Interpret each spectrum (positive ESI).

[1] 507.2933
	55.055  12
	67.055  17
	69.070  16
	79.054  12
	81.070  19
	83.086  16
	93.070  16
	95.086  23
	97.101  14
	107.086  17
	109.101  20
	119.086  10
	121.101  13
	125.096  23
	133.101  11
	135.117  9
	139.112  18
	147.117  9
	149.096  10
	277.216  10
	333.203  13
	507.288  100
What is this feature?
By mass alone: 147.117 C11H15+, 135.117 C10H15+, 119.086 C9H11+, 109.101 C8H13+, 107.086 C8H11+, 97.101 C7H13+, 95.086 C7H11+, 93.070 C7H9+, 83.086 C6H11+, 81.070 C6H9+, 79.054 C6H7+, 69.070 C5H9+, 67.055 C5H7+, 55.055 C4H7+. Candidate ion formulas, none certain: C28H43O8+ 0.41. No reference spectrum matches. RT 4.8 min.

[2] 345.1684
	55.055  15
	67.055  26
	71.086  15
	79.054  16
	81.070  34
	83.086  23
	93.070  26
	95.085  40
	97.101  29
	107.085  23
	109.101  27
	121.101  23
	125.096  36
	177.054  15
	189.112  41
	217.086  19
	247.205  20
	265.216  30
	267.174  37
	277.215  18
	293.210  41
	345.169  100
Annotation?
By mass alone: 109.101 C8H13+, 107.085 C8H11+, 97.101 C7H13+, 95.085 C7H11+, 93.070 C7H9+, 83.086 C6H11+, 81.070 C6H9+, 79.054 C6H7+, 71.086 C5H11+, 67.055 C5H7+, 55.055 C4H7+. No confident formula. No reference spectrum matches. RT 4.9 min.

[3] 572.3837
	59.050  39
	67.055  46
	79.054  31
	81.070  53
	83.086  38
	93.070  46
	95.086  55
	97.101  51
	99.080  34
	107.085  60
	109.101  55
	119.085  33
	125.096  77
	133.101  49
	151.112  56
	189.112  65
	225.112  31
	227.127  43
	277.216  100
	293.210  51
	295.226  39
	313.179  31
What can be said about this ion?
By mass alone: 119.085 C9H11+, 109.101 C8H13+, 107.085 C8H11+, 97.101 C7H13+, 95.086 C7H11+, 93.070 C7H9+, 83.086 C6H11+, 81.070 C6H9+, 79.054 C6H7+, 67.055 C5H7+, 59.050 C3H7O+. Candidate ion formulas, none certain: C34H55NO4P+ 0.12. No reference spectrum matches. RT 4.9 min.

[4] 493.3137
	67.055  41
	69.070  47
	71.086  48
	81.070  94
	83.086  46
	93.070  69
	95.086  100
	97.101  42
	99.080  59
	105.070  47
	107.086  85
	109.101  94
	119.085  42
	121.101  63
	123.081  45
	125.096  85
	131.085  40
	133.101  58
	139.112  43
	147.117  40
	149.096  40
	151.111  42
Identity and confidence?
By mass alone: 147.117 C11H15+, 131.085 C10H11+, 119.085 C9H11+, 109.101 C8H13+, 107.086 C8H11+, 105.070 C8H9+, 97.101 C7H13+, 95.086 C7H11+, 93.070 C7H9+, 83.086 C6H11+, 81.070 C6H9+, 71.086 C5H11+, 69.070 C5H9+, 67.055 C5H7+. Candidate ion formulas, none certain: C28H45O7+ 0.42. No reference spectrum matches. RT 4.9 min.

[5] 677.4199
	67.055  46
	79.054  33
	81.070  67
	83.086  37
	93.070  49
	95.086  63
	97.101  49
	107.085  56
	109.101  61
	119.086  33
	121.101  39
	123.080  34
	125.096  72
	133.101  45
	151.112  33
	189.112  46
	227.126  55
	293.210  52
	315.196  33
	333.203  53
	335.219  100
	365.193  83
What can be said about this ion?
By mass alone: 119.086 C9H11+, 109.101 C8H13+, 107.085 C8H11+, 97.101 C7H13+, 95.086 C7H11+, 93.070 C7H9+, 83.086 C6H11+, 81.070 C6H9+, 79.054 C6H7+, 67.055 C5H7+. No confident formula. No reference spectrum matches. RT 4.9 min.

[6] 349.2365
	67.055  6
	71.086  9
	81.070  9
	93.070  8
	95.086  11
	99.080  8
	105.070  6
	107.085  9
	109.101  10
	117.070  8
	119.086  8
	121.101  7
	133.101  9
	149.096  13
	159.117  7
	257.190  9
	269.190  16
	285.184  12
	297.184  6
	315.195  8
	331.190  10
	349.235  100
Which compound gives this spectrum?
Tentative composition C21H33O4+. A better scan would help confirm this. (p = 0.77). RT 5.0 min.
Peak formulas, by exact mass: 67.055 C5H7+; 71.086 C5H11+; 81.070 C6H9+; 93.070 C7H9+; 95.086 C7H11+; 99.080 C6H11O+; 105.070 C8H9+; 107.085 C8H11+; 109.101 C8H13+; 117.070 C9H9+; 119.086 C9H11+; 149.096 C10H13O+; 159.117 C12H15+; 257.190 C18H25O+ (loss of C3H8O3); 269.190 C19H25O+ (loss of C2H8O3); 285.184 C19H25O2+ (loss of C2H8O2); 297.184 C20H25O2+ (loss of CH8O2); 315.195 C20H27O3+ (loss of CH6O); 349.235 precursor

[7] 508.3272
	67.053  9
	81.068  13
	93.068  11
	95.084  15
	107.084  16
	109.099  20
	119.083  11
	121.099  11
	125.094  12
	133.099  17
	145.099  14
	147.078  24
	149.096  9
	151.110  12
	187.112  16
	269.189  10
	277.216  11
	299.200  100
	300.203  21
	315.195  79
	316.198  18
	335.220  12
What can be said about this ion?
No confident formula. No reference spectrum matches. RT 5.0 min.

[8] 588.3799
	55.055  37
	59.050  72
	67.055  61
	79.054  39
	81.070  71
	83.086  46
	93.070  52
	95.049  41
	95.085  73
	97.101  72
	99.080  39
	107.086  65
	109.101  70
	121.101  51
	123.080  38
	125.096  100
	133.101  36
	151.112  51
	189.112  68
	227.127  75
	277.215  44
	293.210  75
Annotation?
By mass alone: 109.101 C8H13+, 107.086 C8H11+, 97.101 C7H13+, 95.085 C7H11+, 93.070 C7H9+, 83.086 C6H11+, 81.070 C6H9+, 79.054 C6H7+, 67.055 C5H7+, 59.050 C3H7O+, 55.055 C4H7+. Candidate ion formulas, none certain: C34H55NO5P+ 0.15. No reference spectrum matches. RT 5.0 min.

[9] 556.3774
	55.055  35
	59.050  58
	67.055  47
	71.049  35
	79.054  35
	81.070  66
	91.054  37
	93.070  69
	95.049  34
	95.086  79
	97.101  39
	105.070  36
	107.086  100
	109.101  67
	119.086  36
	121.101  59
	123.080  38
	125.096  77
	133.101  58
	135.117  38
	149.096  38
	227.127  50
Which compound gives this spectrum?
By mass alone: 135.117 C10H15+, 119.086 C9H11+, 109.101 C8H13+, 107.086 C8H11+, 105.070 C8H9+, 97.101 C7H13+, 95.086 C7H11+, 93.070 C7H9+, 91.054 C7H7+, 81.070 C6H9+, 79.054 C6H7+, 67.055 C5H7+, 59.050 C3H7O+, 55.055 C4H7+. Commonly read as 91.054 (benzyl or tropylium), though other structures fit. Candidate ion formulas, none certain: C30H55NO6P+ 0.20. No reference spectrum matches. RT 5.0 min.

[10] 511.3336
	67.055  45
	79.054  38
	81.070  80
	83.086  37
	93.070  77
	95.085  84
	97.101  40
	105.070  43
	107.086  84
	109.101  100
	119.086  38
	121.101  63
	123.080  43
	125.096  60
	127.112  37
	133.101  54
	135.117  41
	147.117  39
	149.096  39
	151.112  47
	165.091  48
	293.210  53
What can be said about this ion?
By mass alone: 147.117 C11H15+, 135.117 C10H15+, 119.086 C9H11+, 109.101 C8H13+, 107.086 C8H11+, 105.070 C8H9+, 97.101 C7H13+, 95.085 C7H11+, 93.070 C7H9+, 83.086 C6H11+, 81.070 C6H9+, 79.054 C6H7+, 67.055 C5H7+. No confident formula. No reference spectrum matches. RT 5.1 min.

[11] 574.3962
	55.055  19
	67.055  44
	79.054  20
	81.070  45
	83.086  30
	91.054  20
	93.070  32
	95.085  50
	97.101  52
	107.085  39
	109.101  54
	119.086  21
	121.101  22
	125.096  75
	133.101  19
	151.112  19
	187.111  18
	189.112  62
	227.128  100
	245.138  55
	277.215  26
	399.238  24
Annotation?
C30H56NO9+; most likely C30H52O9 as [M+NH4]+. No structure assigned. (p = 0.77). RT 5.1 min.
Peak formulas, by exact mass: 55.055 C4H7+; 67.055 C5H7+; 79.054 C6H7+; 81.070 C6H9+; 83.086 C6H11+; 91.054 C7H7+; 93.070 C7H9+; 95.085 C7H11+; 97.101 C7H13+; 107.085 C8H11+; 109.101 C8H13+; 119.086 C9H11+; 125.096 C8H13O+; 151.112 C10H15O+; 187.111 C13H15O+; 189.112 C9H17O4+; 227.128 C12H19O4+; 245.138 C12H21O5+; 277.215 C18H29O2+; 399.238 C21H35O7+

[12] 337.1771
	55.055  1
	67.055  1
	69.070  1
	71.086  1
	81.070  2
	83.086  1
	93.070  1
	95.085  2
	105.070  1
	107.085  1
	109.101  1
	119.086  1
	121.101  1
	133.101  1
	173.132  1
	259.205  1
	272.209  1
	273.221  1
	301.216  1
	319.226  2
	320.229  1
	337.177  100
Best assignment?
C20H26NaO3+; most likely C20H26O3 as [M+Na]+. No structure assigned. (p = 0.75). RT 5.1 min.
Peak formulas, by exact mass: 55.055 C4H7+; 67.055 C5H7+; 69.070 C5H9+; 71.086 C5H11+; 81.070 C6H9+; 83.086 C6H11+; 93.070 C7H9+; 95.085 C7H11+; 105.070 C8H9+; 107.085 C8H11+; 109.101 C8H13+; 119.086 C9H11+; 173.132 C13H17+; 337.177 precursor

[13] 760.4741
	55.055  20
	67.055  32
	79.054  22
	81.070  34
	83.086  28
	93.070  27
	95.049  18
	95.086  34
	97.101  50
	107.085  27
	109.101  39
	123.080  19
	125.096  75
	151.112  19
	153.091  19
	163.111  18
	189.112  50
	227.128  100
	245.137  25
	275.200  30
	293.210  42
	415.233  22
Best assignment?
By mass alone: 109.101 C8H13+, 107.085 C8H11+, 97.101 C7H13+, 95.086 C7H11+, 93.070 C7H9+, 83.086 C6H11+, 81.070 C6H9+, 79.054 C6H7+, 67.055 C5H7+, 55.055 C4H7+. No confident formula. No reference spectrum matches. RT 5.1 min.

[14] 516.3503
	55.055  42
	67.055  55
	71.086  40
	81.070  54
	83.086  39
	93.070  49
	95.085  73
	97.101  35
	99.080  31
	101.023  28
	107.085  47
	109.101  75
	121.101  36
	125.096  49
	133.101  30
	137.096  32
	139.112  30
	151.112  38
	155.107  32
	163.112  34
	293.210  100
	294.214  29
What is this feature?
By mass alone: 109.101 C8H13+, 107.085 C8H11+, 101.023 C4H5O3+, 97.101 C7H13+, 95.085 C7H11+, 93.070 C7H9+, 83.086 C6H11+, 81.070 C6H9+, 71.086 C5H11+, 67.055 C5H7+, 55.055 C4H7+. Candidate ion formulas, none certain: C27H50NO8+ 0.26. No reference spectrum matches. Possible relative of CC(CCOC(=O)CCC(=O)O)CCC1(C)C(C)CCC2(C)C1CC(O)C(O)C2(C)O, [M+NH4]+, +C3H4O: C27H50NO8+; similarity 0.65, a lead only. RT 5.2 min.

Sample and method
Species: Mus musculus
MS platform: Q Exactive
Preparation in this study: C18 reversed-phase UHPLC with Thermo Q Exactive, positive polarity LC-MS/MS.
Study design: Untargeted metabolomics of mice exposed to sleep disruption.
Strain: C57BL/6N
Treatment: sleep disruption (group not specified)
Method: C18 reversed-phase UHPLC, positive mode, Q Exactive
Study: ONR MouseStudy
